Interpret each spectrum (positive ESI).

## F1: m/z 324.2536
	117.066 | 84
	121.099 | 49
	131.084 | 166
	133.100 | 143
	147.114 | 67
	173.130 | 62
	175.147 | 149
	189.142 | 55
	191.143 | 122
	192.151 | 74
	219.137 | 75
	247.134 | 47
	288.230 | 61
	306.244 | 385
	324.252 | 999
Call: Ion formula probably C19H34NO3+. A better scan would help confirm this. Estimated probability 0.87. Elutes at 3.3 min.
Peak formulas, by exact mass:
- 324.252: C19H34NO3+ precursor
- 306.244: C19H32NO2+ (H2O lost)
- 192.151: C13H20O+•
- 191.143: C13H19O+
- 175.147: C13H19+
- 133.100: C10H13+
Ranked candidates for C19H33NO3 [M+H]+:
- CC12CCC(C3(C)CCC(O)CC3O)C(CCN)C1CCC2=O 6%
- CC12CCC3C(CC(N)C4(O)CC(O)CCC34C)C1CCC2O 4%
- not listed 90%

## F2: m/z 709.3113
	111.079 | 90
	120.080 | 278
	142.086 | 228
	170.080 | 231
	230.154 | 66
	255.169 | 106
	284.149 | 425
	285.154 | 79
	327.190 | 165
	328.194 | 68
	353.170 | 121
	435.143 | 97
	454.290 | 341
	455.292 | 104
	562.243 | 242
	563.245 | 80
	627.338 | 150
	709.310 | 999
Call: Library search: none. No confident formula. By mass alone: 120.080 C8H10N+. Elutes at 3.2 min.

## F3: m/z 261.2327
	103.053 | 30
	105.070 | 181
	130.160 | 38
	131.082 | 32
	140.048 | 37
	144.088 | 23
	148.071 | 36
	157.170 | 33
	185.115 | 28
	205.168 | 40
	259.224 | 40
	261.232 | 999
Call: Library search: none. Formula candidates: C17H29N2+ (score 0.49, explains 44%). By mass alone: 157.170 C9H21N2+, 130.160 C8H20N+, 105.070 C8H9+. Elutes at 3.1 min.

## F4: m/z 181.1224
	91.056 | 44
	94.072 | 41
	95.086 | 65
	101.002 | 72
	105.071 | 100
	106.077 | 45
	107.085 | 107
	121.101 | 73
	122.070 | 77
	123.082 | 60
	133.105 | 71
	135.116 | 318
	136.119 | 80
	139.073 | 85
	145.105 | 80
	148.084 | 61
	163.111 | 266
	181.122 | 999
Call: Tentatively Dihydroactinidiolide, CC1(C)CCCC2(C)OC(=O)C=C12 (C11H16O2, [M+H]+). A better scan would help confirm this. Estimated probability 0.69. Elutes at 3.2 min.
Peak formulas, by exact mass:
- 181.122: C11H17O2+ precursor
- 163.111: C11H15O+ (H2O lost)
- 135.116: C10H15+ (CH2O2 lost)
- 121.101: C9H13+ (C2H4O2 lost)
- 107.085: C8H11+ (C3H6O2 lost)
- 95.086: C7H11+ (C4H6O2 lost)
Ranked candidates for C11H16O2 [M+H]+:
- Dihydroactinidiolide, CC1(C)CCCC2(C)OC(=O)C=C12 69%
- 3,6,6-trimethyl-4,5,7,7a-tetrahydro-1-benzofuran-2-one, CC1=C2CCC(C)(C)CC2OC1=O 6%
- 3,4-dimethyl-1-oxaspiro[4.5]dec-3-en-2-one, CC1=C(C)C2(CCCCC2)OC1=O 4%
- not listed 21%

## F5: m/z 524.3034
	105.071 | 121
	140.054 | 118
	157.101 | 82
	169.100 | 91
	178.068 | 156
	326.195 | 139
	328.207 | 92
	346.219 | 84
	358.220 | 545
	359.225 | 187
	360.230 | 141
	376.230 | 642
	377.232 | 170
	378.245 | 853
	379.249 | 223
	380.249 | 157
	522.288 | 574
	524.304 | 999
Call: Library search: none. No confident formula. Losses from the precursor: C6H10O4 to 378.245. By mass alone: 157.101 C12H13+. Elutes at 3.2 min.

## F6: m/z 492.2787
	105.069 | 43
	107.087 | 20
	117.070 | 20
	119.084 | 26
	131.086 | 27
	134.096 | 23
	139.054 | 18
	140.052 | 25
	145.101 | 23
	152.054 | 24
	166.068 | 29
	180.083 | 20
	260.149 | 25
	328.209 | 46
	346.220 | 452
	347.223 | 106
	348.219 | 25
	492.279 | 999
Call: Ion formula probably C27H42NO5S+. Estimated probability 0.81. Elutes at 3.2 min.
Peak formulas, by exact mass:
- 492.279: C27H42NO5S+ precursor
- 346.220: C21H32NOS+
- 328.209: C21H30NS+
- 260.149: C12H22NO5+
- 180.083: C10H14NS+
- 166.068: C9H12NS+
- 152.054: C8H10NS+
- 145.101: C11H13+
- 140.052: C7H10NS+
- 139.054: C11H7+
- 134.096: C9H12N+
- 131.086: C10H11+
- 119.084: C9H11+
- 117.070: C9H9+
- 105.069: C8H9+

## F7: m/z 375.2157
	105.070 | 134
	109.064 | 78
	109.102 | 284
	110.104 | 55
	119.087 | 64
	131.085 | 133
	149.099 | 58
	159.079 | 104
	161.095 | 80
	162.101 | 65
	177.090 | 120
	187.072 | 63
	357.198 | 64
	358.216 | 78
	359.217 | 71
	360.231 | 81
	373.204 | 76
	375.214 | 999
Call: Ion formula probably C20H32NaO5+. A better scan would help confirm this. Estimated probability 0.89. Elutes at 3.2 min.
Peak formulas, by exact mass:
- 375.214: C20H32NaO5+ precursor
- 187.072: C10H12NaO2+
- 177.090: C11H13O2+
- 161.095: C11H13O+
- 159.079: C9H12NaO+
- 131.085: C10H11+
- 109.102: C8H13+
- 109.064: C7H9O+
- 105.070: C8H9+

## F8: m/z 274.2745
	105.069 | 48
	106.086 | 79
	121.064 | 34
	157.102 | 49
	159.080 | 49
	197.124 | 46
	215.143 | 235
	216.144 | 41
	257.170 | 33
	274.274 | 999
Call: Ion formula probably C16H36NO2+. Elutes at 3.3 min.

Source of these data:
Species: Cyanobacteria
Instrument: maXis
Dataset: Cyanobacteria Plate 32 33 34
Keywords: cyanobacterial extracts
